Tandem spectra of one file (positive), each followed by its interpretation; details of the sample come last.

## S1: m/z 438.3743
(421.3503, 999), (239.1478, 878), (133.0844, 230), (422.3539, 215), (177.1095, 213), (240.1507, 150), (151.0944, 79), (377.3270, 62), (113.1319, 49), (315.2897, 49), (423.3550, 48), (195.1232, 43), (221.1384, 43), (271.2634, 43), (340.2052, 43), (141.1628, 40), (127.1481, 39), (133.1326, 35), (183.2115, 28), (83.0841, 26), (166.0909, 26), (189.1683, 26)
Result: Assigned ions: 421.3503 C23H49O6+, 239.1478 C10H23O6+, 151.0944 C6H15O4+. Best ion formula, uncertain: C23H52NO6+. Observed at 405 s.
Chance of each structure for C23H48O6 [M+NH4]+: 2-[2-[2-[2-(2-tridecoxyethoxy)ethoxy]ethoxy]ethoxy]ethanol, CCCCCCCCCCCCCOCCOCCOCCOCCOCCO: 0.22 | something else: 0.78

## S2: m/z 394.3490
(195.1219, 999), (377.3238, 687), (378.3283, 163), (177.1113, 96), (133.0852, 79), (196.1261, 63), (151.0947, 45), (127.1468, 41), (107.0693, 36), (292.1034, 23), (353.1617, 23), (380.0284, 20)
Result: Best ion formula, uncertain: C21H48NO5+. Likely class: Organooxygen compounds. Observed at 405 s.
Chance of each structure for C21H44O5 [M+NH4]+: 2-[2-[2-(2-tridecoxyethoxy)ethoxy]ethoxy]ethanol, CCCCCCCCCCCCCOCCOCCOCCOCCO: 0.11 | something else: 0.89

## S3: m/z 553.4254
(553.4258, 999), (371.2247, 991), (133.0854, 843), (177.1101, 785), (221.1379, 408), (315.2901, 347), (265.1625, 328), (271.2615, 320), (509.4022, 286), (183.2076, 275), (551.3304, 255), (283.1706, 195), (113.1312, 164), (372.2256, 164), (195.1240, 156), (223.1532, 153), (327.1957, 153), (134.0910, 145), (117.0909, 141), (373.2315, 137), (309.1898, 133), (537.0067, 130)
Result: Best ion formula, uncertain: C29H61O9+. A better scan would help confirm this. Observed at 406 s.

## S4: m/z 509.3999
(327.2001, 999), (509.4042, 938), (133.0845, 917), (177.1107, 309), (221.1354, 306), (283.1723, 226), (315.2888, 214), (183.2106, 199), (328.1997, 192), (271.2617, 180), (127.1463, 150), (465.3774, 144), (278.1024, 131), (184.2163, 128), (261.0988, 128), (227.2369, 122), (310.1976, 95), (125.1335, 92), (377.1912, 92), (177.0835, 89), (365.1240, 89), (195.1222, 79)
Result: C27H57O8+; most likely C27H56O8 as [M+H]+. No structure assigned. A better scan would help confirm this. Observed at 407 s.
Chance of each structure for C27H56O8 [M+H]+: CCCCCCCCCCCCCOCCOCCOCCOCCOCCOCCOCCO: 0.20 | CC(C)CCCCCCCCCCOCCOCCOCCOCCOCCOCCOCCO: 0.08 | something else: 0.72

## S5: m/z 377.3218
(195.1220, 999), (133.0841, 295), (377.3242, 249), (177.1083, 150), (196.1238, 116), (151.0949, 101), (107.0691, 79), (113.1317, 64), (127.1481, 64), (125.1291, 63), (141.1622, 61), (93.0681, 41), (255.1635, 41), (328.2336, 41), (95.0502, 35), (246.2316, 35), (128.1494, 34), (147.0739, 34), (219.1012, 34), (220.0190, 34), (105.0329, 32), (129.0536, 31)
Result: Assigned ions: 195.1220 C8H19O5+, 151.0949 C6H15O4+. Best ion formula, uncertain: C21H45O5+. Observed at 409 s.
Chance of each structure for C21H44O5 [M+H]+: 2-[2-[2-(2-tridecoxyethoxy)ethoxy]ethoxy]ethanol, CCCCCCCCCCCCCOCCOCCOCCOCCO: 0.13 | something else: 0.87

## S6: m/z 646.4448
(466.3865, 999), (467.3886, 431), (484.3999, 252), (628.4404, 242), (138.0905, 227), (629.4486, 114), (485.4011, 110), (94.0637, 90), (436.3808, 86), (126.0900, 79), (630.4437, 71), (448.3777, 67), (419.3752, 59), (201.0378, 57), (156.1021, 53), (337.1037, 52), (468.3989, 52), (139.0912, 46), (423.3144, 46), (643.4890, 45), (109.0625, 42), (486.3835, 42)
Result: A weak lead: HexCer 28:2;O4, C34H63NO10, [M+H]+. A better scan would help confirm this. Observed at 411 s.

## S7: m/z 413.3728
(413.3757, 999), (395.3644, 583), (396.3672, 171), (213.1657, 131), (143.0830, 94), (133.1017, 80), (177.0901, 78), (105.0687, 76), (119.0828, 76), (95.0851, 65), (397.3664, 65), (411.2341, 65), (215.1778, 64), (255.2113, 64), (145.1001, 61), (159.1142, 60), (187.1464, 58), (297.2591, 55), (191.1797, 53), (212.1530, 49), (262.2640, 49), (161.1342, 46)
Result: Best ion formula, uncertain: C29H49O+. A better scan would help confirm this. Observed at 412 s.

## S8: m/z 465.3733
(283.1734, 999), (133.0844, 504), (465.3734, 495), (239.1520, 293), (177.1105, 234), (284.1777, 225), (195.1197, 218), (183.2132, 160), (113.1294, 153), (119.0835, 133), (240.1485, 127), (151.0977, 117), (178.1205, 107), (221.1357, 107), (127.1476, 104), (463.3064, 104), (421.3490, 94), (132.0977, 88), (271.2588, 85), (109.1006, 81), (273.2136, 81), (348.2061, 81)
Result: Best ion formula, uncertain: C25H53O7+. A better scan would help confirm this. Observed at 414 s.
Chance of each structure for C25H52O7 [M+H]+: CCCCCCCCCCCCCOCCOCCOCCOCCOCCOCCO: 0.23 | CCCCCCCCC(CCCC)OCCOCCOCCOCCOCCOCCO: 0.06 | CCCCCCCC(CCCCC)OCCOCCOCCOCCOCCOCCO: 0.06 | CC(C)CCCCCCCCCCOCCOCCOCCOCCOCCOCCO: 0.03 | CCCCCCC(CCCCC)COCCOCCOCCOCCOCCOCCO: 0.03 | something else: 0.59

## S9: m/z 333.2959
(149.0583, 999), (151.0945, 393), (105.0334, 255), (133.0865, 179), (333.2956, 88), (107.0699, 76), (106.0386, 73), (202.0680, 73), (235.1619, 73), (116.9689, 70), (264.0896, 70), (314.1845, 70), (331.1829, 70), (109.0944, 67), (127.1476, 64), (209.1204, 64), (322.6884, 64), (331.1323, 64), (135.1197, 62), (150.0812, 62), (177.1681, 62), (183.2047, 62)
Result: Best ion formula, uncertain: C19H41O4+. A better scan would help confirm this. Observed at 415 s.

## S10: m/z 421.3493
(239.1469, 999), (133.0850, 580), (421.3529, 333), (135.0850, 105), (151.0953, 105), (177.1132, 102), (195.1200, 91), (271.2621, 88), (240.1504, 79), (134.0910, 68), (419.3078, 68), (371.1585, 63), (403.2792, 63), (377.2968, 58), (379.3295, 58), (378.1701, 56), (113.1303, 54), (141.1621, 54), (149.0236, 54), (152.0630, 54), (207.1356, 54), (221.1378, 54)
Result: C23H49O6+; most likely C23H48O6 as [M+H]+. No structure assigned. A better scan would help confirm this. Observed at 415 s.
Chance of each structure for C23H48O6 [M+H]+: 2-[2-[2-[2-(2-tridecoxyethoxy)ethoxy]ethoxy]ethoxy]ethanol, CCCCCCCCCCCCCOCCOCCOCCOCCOCCO: 0.13 | CC(C)CCCCCCCCCCOCCOCCOCCOCCOCCO: 0.04 | something else: 0.83

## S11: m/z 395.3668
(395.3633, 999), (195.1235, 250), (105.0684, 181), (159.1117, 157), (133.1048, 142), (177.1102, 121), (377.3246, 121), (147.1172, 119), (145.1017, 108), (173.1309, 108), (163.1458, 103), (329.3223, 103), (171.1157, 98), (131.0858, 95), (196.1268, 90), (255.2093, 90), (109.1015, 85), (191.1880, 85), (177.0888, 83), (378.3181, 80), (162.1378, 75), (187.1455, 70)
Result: Best ion formula, uncertain: C29H47+. A better scan would help confirm this. Observed at 425 s.

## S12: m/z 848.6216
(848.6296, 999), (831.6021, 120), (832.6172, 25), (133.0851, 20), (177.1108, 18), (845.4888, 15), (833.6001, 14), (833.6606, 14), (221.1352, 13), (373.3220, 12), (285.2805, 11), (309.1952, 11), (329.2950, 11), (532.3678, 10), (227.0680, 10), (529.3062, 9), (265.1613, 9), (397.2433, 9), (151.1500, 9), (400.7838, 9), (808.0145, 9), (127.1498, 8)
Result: Tentatively CCCCCCCCCCCCCCOCCOCCOCCOCCOCCOCCOCCOCCOCCOCCOCCOCCOCCOCCO or a related isomer (C42H86O15, [M+NH4]+). A better scan would help confirm this. Observed at 431 s.
Chance of each structure for C42H86O15 [M+NH4]+: CCCCCCCCCCCCCCOCCOCCOCCOCCOCCOCCOCCOCCOCCOCCOCCOCCOCCOCCO: 0.36 | something else: 0.64

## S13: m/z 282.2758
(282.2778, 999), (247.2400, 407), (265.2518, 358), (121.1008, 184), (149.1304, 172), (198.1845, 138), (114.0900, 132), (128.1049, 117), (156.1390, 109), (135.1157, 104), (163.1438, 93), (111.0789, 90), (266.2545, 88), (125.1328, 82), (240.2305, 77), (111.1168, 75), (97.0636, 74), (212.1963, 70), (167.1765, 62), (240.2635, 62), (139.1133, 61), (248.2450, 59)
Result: Main product ions: 265.2518 C18H33O+, 247.2400 C18H31+, 121.1008 C9H13+. Likely the lipid FA 18:1 amide (C18H35NO, [M+H]+). Observed at 432 s.

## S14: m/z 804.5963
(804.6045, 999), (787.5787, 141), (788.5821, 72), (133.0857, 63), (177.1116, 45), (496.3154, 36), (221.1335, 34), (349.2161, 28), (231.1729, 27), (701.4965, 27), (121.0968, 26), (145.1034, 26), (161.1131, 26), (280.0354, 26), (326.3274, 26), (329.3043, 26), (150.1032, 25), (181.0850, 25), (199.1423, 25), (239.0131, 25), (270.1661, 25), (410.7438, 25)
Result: C40H86NO14+; most likely C40H82O14 as [M+NH4]+. No structure assigned. A better scan would help confirm this. Observed at 433 s.
Chance of each structure for C40H82O14 [M+NH4]+: CCCCCCCCCCCCCCOCCOCCOCCOCCOCCOCCOCCOCCOCCOCCOCCOCCOCCO: 0.30 | something else: 0.70

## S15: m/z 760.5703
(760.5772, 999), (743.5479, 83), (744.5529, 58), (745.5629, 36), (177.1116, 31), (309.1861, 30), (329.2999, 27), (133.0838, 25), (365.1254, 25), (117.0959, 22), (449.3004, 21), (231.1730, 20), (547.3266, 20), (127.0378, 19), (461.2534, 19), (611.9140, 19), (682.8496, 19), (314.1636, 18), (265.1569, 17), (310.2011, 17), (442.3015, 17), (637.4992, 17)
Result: Best ion formula, uncertain: C38H82NO13+. A better scan would help confirm this. Observed at 435 s.

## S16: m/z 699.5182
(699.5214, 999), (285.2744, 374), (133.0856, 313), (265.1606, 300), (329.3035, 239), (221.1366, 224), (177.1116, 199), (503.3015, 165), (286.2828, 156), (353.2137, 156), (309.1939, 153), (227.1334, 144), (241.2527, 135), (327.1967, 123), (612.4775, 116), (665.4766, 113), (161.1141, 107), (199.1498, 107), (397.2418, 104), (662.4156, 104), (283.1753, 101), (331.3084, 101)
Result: Best ion formula, uncertain: C36H75O12+. Another ion of the same compound would help confirm this. Observed at 435 s.

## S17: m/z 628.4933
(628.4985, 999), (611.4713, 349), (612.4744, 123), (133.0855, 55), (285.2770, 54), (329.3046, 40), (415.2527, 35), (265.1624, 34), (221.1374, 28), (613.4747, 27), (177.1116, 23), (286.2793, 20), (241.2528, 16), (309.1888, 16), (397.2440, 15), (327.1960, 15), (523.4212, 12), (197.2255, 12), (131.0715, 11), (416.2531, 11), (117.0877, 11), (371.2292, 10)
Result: Assigned ions: 611.4713 C32H67O10+, 133.0855 C6H13O3+. Tentatively CCCCCCCCCCCCCCOCCOCCOCCOCCOCCOCCOCCOCCOCCO or a related isomer (C32H66O10, [M+NH4]+). Likely class: Organooxygen compounds. Observed at 437 s.
Chance of each structure for C32H66O10 [M+NH4]+: CCCCCCCCCCCCCCOCCOCCOCCOCCOCCOCCOCCOCCOCCO: 0.52 | something else: 0.48

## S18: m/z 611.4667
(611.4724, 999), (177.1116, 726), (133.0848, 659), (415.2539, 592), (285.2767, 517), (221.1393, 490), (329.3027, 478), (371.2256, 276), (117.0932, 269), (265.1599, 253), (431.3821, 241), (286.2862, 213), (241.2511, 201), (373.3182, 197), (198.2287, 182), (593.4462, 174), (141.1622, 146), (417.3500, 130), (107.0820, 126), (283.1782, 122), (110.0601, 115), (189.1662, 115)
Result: Best ion formula, uncertain: C32H67O10+. A better scan would help confirm this. Observed at 437 s.
Chance of each structure for C32H66O10 [M+H]+: CCCCCCCCCCCCCCOCCOCCOCCOCCOCCOCCOCCOCCOCCO: 0.24 | CC(C)(C)OCCCCCCCCCCCCOCCOCCOCCOCCOCCOCCOCCOCCO: 0.03 | something else: 0.73

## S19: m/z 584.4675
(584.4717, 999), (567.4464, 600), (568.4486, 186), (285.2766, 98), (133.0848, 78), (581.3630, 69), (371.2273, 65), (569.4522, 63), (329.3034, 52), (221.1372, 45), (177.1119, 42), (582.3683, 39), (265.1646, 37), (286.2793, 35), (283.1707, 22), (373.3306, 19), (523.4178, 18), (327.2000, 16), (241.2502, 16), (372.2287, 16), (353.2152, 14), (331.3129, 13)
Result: Peaks explained: 567.4464 C30H63O9+, 371.2273 C16H35O9+, 285.2766 C18H37O2+, 221.1372 C10H21O5+, 177.1119 C8H17O4+, 133.0848 C6H13O3+. Tentatively CCCCCCCCCCCCCCOCCOCCOCCOCCOCCOCCOCCOCCO or a related isomer (C30H62O9, [M+NH4]+). Likely class: Organooxygen compounds. Observed at 438 s.
Chance of each structure for C30H62O9 [M+NH4]+: CCCCCCCCCCCCCCOCCOCCOCCOCCOCCOCCOCCOCCO: 0.51 | something else: 0.49

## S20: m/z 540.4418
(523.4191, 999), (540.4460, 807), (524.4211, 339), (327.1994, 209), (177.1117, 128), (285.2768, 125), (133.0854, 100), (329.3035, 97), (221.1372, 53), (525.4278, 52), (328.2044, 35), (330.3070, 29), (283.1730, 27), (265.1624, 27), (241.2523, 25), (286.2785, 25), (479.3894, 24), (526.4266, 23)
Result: Peaks explained: 523.4191 C28H59O8+, 327.1994 C14H31O8+, 285.2768 C18H37O2+. Tentatively CCCCCCCCCCCCCCOCCOCCOCCOCCOCCOCCOCCO or a related isomer (C28H58O8, [M+NH4]+). Likely class: Organooxygen compounds. Observed at 439 s.
Chance of each structure for C28H58O8 [M+NH4]+: CCCCCCCCCCCCCCOCCOCCOCCOCCOCCOCCOCCO: 0.65 | something else: 0.35

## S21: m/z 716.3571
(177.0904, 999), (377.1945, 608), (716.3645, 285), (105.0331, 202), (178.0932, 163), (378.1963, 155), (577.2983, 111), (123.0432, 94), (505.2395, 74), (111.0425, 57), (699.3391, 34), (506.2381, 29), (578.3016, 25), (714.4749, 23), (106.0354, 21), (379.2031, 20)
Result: Best ion formula, uncertain: C38H54NO12+. Another ion of the same compound would help confirm this. Observed at 440 s.

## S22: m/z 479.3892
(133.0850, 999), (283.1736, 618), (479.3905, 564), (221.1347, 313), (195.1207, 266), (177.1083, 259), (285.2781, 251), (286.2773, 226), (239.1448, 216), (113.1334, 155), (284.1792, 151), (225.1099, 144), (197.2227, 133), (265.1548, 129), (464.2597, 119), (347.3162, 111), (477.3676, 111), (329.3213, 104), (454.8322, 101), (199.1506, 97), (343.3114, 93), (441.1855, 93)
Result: Best ion formula, uncertain: C26H55O7+. A better scan would help confirm this. Observed at 441 s.
Chance of each structure for C26H54O7 [M+H]+: 3,6,9,12,15,18-Hexaoxadotriacontan-1-ol, CCCCCCCCCCCCCCOCCOCCOCCOCCOCCOCCO: 0.24 | CCCCCCCCCCCCCCC(O)COCCOCCOCCOCCOCCO: 0.05 | CC(C)(C)OCCCCCCCCCCCCOCCOCCOCCOCCOCCO: 0.03 | something else: 0.68

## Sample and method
Source: Homo sapiens
MS platform: maXis
Preparation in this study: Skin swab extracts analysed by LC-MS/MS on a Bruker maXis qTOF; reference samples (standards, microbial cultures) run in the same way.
Sample metadata: material: skin swab
Title: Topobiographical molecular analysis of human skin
